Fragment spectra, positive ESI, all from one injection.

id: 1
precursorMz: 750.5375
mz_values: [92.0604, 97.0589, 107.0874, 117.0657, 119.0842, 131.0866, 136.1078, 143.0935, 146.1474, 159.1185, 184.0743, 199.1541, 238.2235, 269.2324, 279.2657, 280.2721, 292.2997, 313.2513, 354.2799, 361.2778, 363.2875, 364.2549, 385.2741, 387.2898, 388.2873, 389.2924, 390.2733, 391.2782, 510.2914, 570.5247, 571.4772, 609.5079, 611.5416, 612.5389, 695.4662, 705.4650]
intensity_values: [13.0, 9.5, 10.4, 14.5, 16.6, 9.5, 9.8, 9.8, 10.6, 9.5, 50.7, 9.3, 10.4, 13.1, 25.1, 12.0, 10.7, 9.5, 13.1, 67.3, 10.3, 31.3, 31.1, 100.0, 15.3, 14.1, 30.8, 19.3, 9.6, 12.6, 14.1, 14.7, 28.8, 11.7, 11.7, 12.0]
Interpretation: Tentative composition C43H77NO7P+. Class: Glycerophospholipids. (p = 0.76). Retention time: 13.4 min.
Peaks:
  m/z 119.0842 C9H11+
  m/z 279.2657 C19H35O+
  m/z 292.2997 C20H38N+
  m/z 313.2513 C22H33O+
  m/z 354.2799 C24H36NO+
  m/z 363.2875 C23H39O3+
  m/z 385.2741 C25H37O3+
  m/z 387.2898 C25H39O3+
  m/z 390.2733 C20H41NO4P+
  m/z 570.5247 C38H68NO2+
  m/z 611.5416 C41H71O3+

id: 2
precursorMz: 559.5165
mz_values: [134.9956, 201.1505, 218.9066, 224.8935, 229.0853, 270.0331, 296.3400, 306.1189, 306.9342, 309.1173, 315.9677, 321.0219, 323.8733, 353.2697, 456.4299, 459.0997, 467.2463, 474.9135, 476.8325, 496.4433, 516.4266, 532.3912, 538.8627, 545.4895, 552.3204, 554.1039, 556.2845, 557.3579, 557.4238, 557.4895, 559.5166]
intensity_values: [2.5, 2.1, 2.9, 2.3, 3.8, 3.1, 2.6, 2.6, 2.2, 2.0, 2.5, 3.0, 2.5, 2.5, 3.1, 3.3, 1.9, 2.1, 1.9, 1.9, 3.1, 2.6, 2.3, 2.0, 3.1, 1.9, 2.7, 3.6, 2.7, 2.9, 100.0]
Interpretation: Ion formula C34H68N2NaO2+; adduct and structure open. Another ion of the same compound would help confirm this. Retention time: 14.0 min.

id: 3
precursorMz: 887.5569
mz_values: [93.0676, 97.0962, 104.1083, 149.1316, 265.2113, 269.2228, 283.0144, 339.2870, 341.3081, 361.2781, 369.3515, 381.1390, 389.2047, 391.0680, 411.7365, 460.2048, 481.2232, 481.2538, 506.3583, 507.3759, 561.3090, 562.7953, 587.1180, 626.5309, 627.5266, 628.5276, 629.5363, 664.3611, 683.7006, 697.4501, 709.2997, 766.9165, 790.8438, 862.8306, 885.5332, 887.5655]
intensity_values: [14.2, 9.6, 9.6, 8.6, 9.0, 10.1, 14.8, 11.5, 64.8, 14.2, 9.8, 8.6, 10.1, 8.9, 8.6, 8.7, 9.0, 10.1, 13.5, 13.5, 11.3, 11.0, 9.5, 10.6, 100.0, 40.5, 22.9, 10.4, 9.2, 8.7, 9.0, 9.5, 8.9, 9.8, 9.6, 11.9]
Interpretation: Tentatively the lipid PI 38:4 (C47H83O13P, [M+H]+). A better scan would help confirm this. (p = 0.67). Retention time: 12.0 min.
Peaks:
  m/z 149.1316 C11H17+
  m/z 283.0144 C15H8O4P+
  m/z 339.2870 C21H39O3+
  m/z 369.3515 C27H45+
  m/z 507.3759 C27H56O6P+
  m/z 887.5655 C47H84O13P+ (precursor)

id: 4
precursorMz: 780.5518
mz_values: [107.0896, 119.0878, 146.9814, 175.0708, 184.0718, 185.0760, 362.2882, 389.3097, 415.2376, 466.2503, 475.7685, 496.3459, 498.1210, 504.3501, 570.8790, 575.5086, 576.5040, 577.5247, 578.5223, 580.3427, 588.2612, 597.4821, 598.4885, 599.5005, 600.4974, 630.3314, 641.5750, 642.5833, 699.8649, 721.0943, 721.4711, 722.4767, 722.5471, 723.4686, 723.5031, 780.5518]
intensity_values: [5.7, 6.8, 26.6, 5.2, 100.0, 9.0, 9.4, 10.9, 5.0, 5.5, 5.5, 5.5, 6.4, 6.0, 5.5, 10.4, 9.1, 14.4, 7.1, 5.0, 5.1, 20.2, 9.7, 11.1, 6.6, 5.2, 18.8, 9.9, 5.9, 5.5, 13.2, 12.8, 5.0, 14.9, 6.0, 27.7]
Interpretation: Likely the lipid PC 36:5 (C44H78NO8P, [M+H]+). (p = 0.84). Retention time: 12.2 min.
Peaks:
  m/z 184.0718 C5H15NO4P+
  m/z 362.2882 C19H40NO5+
  m/z 415.2376 C25H36O3P+
  m/z 578.5223 C33H73NO4P+
  m/z 580.3427 C31H51NO7P+
  m/z 599.5005 C39H67O4+
  m/z 600.4974 C38H66NO4+
  m/z 642.5833 C42H76NO3+
  m/z 722.4767 C40H69NO8P+ loss of C4H10
  m/z 722.5471 C42H77NO6P+ loss of C2H2O2
  m/z 780.5518 C44H79NO8P+ (precursor)

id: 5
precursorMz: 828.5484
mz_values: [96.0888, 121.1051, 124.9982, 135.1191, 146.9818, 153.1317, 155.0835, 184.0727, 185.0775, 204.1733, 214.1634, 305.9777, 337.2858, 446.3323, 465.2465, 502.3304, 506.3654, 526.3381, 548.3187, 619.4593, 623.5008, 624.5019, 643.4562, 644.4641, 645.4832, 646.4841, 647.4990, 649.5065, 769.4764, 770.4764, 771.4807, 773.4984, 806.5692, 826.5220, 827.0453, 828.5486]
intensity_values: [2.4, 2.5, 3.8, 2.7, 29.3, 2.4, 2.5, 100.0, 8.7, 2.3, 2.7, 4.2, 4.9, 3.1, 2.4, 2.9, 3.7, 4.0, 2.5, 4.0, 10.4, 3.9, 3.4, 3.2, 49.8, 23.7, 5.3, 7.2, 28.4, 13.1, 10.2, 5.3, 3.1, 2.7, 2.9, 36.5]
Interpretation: Tentative composition C46H80NNaO8P+. Class: Glycerophospholipids. (p = 0.89). Retention time: 13.0 min.
Peaks:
  m/z 146.9818 C2H5NaO4P+
  m/z 769.4764 C43H71NaO8P+ loss of C3H9N
  m/z 770.4764 C42H70NNaO8P+ loss of C4H10
  m/z 828.5486 C46H80NNaO8P+ (precursor)

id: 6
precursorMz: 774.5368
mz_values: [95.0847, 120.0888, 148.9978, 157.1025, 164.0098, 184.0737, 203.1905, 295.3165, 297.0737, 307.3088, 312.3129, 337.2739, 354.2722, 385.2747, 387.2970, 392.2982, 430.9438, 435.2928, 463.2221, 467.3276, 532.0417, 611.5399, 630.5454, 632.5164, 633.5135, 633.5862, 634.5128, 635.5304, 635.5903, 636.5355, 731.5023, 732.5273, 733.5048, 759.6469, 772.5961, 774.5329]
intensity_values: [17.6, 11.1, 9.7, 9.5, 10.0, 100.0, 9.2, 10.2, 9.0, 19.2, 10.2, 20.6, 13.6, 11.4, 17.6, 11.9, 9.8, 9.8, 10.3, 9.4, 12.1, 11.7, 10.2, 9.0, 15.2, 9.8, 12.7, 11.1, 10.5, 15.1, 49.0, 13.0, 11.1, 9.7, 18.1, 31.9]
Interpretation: Tentative composition C45H77NO7P+. A better scan would help confirm this. (p = 0.71). Retention time: 13.9 min.
Peaks:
  m/z 95.0847 C7H11+
  m/z 164.0098 C4H7NO4P+
  m/z 184.0737 C5H15NO4P+
  m/z 337.2739 C21H37O3+
  m/z 385.2747 C25H37O3+
  m/z 463.2221 C25H36O6P+
  m/z 467.3276 C27H48O4P+
  m/z 611.5399 C41H71O3+
  m/z 630.5454 C40H72NO4+
  m/z 632.5164 C39H71NO3P+
  m/z 731.5023 C43H72O7P+ loss of C2H5N
  m/z 732.5273 C43H75NO6P+ loss of C2H2O
  m/z 774.5329 C45H77NO7P+ (precursor)

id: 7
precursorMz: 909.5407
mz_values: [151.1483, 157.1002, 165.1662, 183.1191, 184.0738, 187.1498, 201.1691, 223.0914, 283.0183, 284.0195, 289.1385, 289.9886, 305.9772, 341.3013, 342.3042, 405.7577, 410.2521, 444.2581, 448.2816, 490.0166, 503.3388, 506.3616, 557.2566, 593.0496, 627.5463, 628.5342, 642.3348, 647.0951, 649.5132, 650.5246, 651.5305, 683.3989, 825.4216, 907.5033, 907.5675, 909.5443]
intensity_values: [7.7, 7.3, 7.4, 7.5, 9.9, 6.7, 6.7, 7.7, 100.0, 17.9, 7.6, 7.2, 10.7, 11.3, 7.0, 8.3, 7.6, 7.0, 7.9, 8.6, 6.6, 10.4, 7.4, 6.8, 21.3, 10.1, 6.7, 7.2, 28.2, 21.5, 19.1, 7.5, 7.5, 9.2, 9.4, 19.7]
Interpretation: Tentative composition C47H83NaO13P+. (p = 0.56). Retention time: 12.5 min.
Peaks:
  m/z 151.1483 C11H19+
  m/z 157.1002 C12H13+
  m/z 283.0183 C6H13NaO9P+
  m/z 503.3388 C30H47O6+
  m/z 909.5443 C47H83NaO13P+ (precursor)

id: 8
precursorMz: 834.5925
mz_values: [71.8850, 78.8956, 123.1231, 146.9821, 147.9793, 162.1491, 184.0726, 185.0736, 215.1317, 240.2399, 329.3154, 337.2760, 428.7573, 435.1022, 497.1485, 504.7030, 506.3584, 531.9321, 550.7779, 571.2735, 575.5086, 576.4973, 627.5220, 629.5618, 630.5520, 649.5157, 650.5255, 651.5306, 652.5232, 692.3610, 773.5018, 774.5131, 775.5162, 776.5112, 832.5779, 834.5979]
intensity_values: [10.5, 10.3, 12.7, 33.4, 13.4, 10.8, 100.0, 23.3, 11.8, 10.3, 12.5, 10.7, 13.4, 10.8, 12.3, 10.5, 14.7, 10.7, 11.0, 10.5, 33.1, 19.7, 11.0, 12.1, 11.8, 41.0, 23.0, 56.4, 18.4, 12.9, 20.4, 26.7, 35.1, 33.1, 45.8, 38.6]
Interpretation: Tentative composition C48H85NO8P+. A better scan would help confirm this. Retention time: 12.1 min.

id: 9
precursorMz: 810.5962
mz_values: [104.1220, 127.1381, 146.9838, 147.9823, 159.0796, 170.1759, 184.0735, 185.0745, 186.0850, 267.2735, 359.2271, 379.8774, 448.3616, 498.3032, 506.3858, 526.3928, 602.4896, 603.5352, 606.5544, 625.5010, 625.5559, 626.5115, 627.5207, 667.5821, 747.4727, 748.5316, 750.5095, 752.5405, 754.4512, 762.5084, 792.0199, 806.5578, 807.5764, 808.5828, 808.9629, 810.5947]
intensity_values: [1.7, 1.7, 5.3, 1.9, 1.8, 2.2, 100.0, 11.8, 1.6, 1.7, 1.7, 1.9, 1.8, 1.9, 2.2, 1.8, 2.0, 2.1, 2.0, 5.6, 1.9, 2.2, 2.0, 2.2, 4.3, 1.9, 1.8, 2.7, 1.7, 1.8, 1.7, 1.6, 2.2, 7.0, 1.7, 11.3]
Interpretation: C46H85NO8P+; most likely C46H84NO8P as [M+H]+. No structure assigned. Class: Glycerophospholipids. (p = 0.90). Retention time: 13.8 min.
Peaks:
  m/z 146.9838 C4H4O4P+
  m/z 184.0735 C5H15NO4P+
  m/z 810.5947 C46H85NO8P+ (precursor)

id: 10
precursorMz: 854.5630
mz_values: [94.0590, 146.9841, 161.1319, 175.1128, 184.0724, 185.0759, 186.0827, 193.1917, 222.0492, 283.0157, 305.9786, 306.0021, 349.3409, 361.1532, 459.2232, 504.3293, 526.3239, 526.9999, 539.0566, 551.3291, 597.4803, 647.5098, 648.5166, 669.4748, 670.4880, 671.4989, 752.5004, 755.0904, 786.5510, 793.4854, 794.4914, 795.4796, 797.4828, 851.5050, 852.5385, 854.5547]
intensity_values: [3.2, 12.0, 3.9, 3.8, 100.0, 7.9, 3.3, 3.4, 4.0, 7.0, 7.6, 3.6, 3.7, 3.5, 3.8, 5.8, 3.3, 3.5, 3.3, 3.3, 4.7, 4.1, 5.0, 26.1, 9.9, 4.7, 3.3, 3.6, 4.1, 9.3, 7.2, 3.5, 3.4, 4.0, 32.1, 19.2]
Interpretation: C50H81NO8P+; most likely C50H80NO8P as [M+H]+. No structure assigned. Class: Glycerophospholipids. (p = 0.85). Retention time: 12.9 min.
Peaks:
  m/z 146.9841 C4H4O4P+
  m/z 184.0724 C5H15NO4P+
  m/z 283.0157 C15H8O4P+

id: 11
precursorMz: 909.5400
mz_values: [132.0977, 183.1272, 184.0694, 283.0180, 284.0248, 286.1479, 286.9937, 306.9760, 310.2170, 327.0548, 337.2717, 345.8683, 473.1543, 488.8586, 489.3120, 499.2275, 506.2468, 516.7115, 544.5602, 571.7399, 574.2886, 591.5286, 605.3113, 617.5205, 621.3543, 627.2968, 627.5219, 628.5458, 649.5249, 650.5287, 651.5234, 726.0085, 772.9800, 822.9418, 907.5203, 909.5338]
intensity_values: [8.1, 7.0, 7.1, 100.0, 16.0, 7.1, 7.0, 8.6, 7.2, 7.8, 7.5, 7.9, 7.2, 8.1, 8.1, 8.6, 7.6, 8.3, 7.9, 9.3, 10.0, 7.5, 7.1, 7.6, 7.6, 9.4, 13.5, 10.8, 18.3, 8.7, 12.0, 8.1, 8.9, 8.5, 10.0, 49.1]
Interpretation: Tentatively the lipid PI 38:4 (C47H83O13P, [M+Na]+). (p = 0.56). Retention time: 12.0 min.
Peaks:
  m/z 283.0180 C6H13NaO9P+
  m/z 909.5338 C47H83NaO13P+ (precursor)

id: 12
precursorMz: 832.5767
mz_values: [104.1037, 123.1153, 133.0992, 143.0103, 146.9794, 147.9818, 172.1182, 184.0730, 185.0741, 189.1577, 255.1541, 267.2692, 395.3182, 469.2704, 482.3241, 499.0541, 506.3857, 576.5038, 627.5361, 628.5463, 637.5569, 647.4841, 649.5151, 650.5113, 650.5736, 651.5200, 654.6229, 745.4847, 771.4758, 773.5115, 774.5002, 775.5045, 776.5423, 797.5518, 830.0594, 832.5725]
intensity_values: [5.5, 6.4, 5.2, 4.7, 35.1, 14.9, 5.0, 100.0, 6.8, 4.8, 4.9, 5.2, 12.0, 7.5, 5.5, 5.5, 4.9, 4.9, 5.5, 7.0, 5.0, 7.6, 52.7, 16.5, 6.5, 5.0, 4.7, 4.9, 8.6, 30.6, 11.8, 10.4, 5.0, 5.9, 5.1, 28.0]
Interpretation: Tentative composition C46H84NNaO8P+. Class: Glycerophospholipids. (p = 0.61). Retention time: 14.0 min.
Peaks:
  m/z 255.1541 C12H24NaO4+
  m/z 267.2692 C18H35O+
  m/z 637.5569 C43H73O3+
  m/z 773.5115 C43H75NaO8P+ loss of C3H9N
  m/z 774.5002 C42H74NNaO8P+ loss of C4H10
  m/z 832.5725 C46H84NNaO8P+ (precursor)

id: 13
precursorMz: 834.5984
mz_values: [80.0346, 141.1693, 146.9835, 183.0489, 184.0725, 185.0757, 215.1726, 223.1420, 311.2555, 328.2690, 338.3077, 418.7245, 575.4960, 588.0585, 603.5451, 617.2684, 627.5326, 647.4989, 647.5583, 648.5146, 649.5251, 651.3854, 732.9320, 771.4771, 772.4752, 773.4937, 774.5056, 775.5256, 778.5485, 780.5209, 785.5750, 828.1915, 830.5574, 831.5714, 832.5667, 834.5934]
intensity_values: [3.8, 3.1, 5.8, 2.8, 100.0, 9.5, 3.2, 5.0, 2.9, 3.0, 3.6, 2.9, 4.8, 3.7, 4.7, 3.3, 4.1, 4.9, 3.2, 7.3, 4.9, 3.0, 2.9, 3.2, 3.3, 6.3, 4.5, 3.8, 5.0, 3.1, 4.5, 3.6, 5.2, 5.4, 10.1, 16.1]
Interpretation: C48H85NO8P+; most likely C48H84NO8P as [M+H]+. No structure assigned. Class: Glycerophospholipids. (p = 0.76). Retention time: 13.7 min.
Peaks:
  m/z 146.9835 C4H4O4P+
  m/z 184.0725 C5H15NO4P+
  m/z 627.5326 C41H71O4+
  m/z 647.4989 C36H72O7P+
  m/z 834.5934 C48H85NO8P+ (precursor)

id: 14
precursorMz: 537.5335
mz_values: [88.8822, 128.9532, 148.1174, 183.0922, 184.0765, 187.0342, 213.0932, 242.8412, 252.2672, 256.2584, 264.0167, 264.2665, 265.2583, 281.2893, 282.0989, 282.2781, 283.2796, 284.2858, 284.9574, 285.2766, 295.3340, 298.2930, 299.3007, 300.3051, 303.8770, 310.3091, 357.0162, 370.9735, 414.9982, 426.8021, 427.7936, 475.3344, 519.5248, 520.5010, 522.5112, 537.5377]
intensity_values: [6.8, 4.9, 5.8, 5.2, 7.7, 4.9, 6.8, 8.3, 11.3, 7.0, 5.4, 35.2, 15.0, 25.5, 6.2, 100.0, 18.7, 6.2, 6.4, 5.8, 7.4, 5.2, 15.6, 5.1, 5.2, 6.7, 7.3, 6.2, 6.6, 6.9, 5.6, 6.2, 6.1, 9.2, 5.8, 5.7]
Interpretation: Tentative composition C34H69N2O2+. (p = 0.89). Retention time: 14.0 min.
Peaks:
  m/z 252.2672 C17H34N+
  m/z 264.2665 C18H34N+
  m/z 282.2781 C18H36NO+
  m/z 285.2766 C18H37O2+
  m/z 295.3340 C21H43+
  m/z 310.3091 C20H40NO+
  m/z 519.5248 C34H67N2O+ loss of H2O
  m/z 537.5377 C34H69N2O2+ (precursor)
Candidates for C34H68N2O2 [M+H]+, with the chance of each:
  N-[2-(hexadecanoylamino)ethyl]hexadecanamide, CCCCCCCCCCCCCCCC(=O)NCCNC(=O)CCCCCCCCCCCCCCC, p=0.23
  2-hexyl-N-[2-(2-hexyldecanoylamino)ethyl]decanamide, CCCCCCCCC(CCCCCC)C(=O)NCCNC(=O)C(CCCCCC)CCCCCCCC, p=0.04
  something else, p=0.73

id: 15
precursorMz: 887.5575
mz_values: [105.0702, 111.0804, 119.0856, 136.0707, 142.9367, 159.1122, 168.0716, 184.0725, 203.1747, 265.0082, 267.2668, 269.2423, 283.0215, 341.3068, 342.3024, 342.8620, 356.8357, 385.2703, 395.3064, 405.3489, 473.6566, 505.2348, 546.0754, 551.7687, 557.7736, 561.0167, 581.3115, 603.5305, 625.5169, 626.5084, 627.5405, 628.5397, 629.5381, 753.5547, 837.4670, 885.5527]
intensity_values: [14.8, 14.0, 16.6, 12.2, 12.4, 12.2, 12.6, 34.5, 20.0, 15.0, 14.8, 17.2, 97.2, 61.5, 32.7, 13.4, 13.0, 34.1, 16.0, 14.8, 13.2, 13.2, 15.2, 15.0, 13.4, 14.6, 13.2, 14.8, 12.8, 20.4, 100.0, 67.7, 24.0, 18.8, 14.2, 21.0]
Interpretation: Low-mass fragments fit 119.0856 C9H11+, 105.0702 C8H9+. Retention time: 12.5 min.

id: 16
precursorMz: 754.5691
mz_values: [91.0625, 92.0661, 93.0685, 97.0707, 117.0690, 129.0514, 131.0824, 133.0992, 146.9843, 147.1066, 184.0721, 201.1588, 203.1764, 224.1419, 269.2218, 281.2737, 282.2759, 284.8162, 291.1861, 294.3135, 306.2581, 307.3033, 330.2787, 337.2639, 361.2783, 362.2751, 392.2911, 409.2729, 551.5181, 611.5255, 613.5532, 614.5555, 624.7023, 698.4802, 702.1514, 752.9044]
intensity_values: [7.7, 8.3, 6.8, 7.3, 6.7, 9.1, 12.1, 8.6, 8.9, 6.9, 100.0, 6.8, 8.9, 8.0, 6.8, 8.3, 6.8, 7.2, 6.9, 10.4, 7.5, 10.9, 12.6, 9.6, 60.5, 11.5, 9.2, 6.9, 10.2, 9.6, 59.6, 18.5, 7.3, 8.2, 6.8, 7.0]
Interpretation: Tentative composition C43H81NO7P+. Class: Glycerophospholipids. A better scan would help confirm this. (p = 0.88). Retention time: 13.9 min.
Peaks:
  m/z 93.0685 C7H9+
  m/z 117.0690 C9H9+
  m/z 146.9843 C4H4O4P+
  m/z 184.0721 C5H15NO4P+
  m/z 294.3135 C20H40N+
  m/z 330.2787 C22H36NO+
  m/z 551.5181 C39H67O+
  m/z 613.5532 C41H73O3+

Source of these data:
Organism: Mus musculus
Mass spectrometer: maXis
Preparation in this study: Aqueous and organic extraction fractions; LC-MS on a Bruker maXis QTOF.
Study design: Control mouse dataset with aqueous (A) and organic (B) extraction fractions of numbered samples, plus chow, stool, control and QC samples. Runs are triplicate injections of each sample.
Sample metadata: extract: aqueous
Project: Mouse dataset
